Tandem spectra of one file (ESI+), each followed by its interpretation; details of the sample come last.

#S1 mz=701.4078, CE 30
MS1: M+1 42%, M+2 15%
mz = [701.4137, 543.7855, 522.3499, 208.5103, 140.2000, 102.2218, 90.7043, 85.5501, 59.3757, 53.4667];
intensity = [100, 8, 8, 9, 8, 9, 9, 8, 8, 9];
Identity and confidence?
Ion formula C42H63KO4P+; adduct and structure open. Another ion of the same compound would help confirm this. Eluted at 1367 s.

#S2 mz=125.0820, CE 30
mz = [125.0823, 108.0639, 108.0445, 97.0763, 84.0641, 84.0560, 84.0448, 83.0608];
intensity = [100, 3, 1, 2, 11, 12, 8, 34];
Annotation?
Small ions: 84.0560 C3H6N3+, 84.0448 C4H6NO+, 83.0608 C4H7N2+. Commonly read as 84.0448 (glutamate or glutamine fragment), though other structures fit. The spectrum may be mixed. Eluted at 1384 s.

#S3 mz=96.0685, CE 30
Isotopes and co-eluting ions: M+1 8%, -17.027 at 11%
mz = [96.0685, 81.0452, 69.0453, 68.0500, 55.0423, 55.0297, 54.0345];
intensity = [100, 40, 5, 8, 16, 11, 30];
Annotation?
Small ions: 81.0452 C4H5N2+, 69.0453 C3H5N2+, 68.0500 C4H6N+. Eluted at 1384 s.

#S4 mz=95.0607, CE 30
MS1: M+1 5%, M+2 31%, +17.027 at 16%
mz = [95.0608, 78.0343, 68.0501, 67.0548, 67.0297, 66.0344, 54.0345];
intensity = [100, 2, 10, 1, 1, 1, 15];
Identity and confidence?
Neutral losses: NH3 to 78.0343, HCN to 68.0501. Small ions: 78.0343 C5H4N+, 67.0548 C5H7+, 67.0297 C3H3N2+, 66.0344 C4H4N+. Eluted at 1383 s.

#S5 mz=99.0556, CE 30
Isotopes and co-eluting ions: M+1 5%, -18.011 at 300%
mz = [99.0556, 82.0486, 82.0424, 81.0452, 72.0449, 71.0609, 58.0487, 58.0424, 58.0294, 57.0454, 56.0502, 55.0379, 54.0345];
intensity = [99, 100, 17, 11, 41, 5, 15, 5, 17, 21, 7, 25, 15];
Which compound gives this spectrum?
Neutral losses: H2O to 81.0452, HCN to 72.0449, C2H2O to 57.0454, CH3NO to 54.0345. Ion formula C4H7N2O+; adduct and structure open. Possibly formed in the source. Eluted at 1382 s.

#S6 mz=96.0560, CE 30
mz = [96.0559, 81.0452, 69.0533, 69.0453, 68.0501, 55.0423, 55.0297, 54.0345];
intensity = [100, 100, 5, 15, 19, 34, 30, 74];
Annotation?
Small ions: 81.0452 C4H5N2+, 69.0453 C3H5N2+. The spectrum may be mixed. Eluted at 1384 s.

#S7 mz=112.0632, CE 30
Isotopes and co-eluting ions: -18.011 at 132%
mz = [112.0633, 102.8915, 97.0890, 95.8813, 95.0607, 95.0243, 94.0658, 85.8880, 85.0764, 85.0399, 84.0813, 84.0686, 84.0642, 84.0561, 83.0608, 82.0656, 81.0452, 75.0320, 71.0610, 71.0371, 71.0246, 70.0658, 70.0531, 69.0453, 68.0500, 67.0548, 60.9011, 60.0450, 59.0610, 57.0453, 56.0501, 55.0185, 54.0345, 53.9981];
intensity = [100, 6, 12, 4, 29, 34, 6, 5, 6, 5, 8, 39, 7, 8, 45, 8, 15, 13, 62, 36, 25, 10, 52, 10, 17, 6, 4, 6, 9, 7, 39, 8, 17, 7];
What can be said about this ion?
Neutral losses: CO to 84.0686, C2H2O to 70.0531. Small ions: 95.0607 C5H7N2+, 84.0561 C3H6N3+, 83.0608 C4H7N2+, 82.0656 C5H8N+, 81.0452 C4H5N2+, 71.0246 C2H3N2O+, 69.0453 C3H5N2+, 68.0500 C4H6N+. Eluted at 1385 s.

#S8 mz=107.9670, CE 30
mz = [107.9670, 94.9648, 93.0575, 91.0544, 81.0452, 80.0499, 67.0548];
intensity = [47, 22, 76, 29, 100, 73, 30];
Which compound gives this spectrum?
No confident match or formula. Eluted at 1364 s.

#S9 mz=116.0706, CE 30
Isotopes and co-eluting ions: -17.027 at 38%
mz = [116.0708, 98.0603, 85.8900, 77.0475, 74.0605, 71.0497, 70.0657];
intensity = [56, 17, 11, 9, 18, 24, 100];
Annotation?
Neutral losses: H2O to 98.0603, C2H2O to 74.0605, CH3NO to 71.0497, CH2O2 to 70.0657. C5H10NO2+; most likely C5H9NO2 as [M+H]+. No structure assigned. This scan alone may not settle the call. (p = 0.85). Eluted at 1385 s.

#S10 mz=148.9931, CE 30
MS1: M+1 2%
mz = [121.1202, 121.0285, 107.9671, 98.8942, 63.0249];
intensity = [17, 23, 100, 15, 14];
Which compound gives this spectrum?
Reads as inorganic or metal-containing ion. This scan alone may not settle the call. (p = 0.78). Eluted at 1376 s.

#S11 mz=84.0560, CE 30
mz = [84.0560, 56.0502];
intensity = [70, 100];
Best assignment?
Ion formula probably C3H6N3+. The spectrum may be mixed. Eluted at 1386 s.

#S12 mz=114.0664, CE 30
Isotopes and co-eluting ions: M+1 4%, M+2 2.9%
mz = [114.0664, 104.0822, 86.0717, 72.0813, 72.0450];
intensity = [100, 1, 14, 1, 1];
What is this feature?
Neutral losses: CO to 86.0717. Likely Creatinine, CN1CC(=O)NC1=N or a close isomer (C4H7N3O, [M+H]+). (p = 0.71). Eluted at 1359 s.
Candidates, with the chance of each: Creatinine, CN1CC(=O)NC1=N as [M+H]+ (0.36) | Creatine, CN(CC(=O)O)C(=N)N as [M+H-H2O]+ (0.05) | other (0.59)

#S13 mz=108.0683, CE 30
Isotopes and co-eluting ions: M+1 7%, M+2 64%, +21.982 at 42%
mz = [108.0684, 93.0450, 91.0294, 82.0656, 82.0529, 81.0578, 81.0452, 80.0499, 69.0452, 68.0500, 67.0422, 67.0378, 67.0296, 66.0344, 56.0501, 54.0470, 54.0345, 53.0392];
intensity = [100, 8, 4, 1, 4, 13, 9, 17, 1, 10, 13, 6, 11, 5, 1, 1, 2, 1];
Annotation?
Neutral losses: HCN to 81.0578. Small ions: 93.0450 C5H5N2+, 81.0452 C4H5N2+, 80.0499 C5H6N+, 69.0452 C3H5N2+, 68.0500 C4H6N+, 67.0296 C3H3N2+. Eluted at 1385 s.

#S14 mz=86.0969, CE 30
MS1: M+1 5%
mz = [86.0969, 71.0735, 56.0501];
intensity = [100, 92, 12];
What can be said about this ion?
Ion formula probably C5H12N+. (p = 0.84). Eluted at 1364 s.
Candidates, with the chance of each: n,n,n-trimethylethenaminium, C=C[N+](C)(C)C as [M]+ (0.17) | diethyl(methanidylidene)azanium, [CH-]=[N+](CC)CC as [M+H]+ (0.07) | N-ethenyl-N-methylethanamine, C=CN(C)CC as [M+H]+ (0.03) | other (0.73)

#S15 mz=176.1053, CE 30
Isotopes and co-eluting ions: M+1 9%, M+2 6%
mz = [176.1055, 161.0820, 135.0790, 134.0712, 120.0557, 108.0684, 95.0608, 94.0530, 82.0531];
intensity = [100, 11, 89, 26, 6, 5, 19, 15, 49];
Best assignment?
Small ions: 161.0820 C8H9N4+, 134.0712 C7H8N3+, 120.0557 C6H6N3+. Eluted at 1384 s.

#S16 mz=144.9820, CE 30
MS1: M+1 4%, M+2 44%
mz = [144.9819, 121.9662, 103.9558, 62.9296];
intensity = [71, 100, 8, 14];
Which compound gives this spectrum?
Reads as inorganic or metal-containing ion. (p = 0.80). Eluted at 1380 s.

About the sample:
Sample origin: Mus musculus
Mass spectrometer: Thermo Q Exactive HF-X Orbitrap
Genotype: wild type
Material: Liver
Method: HILIC positive mode
Treatment: fed (control)
Extract: acetonitrile/methanol/water 4/4/2
Sample: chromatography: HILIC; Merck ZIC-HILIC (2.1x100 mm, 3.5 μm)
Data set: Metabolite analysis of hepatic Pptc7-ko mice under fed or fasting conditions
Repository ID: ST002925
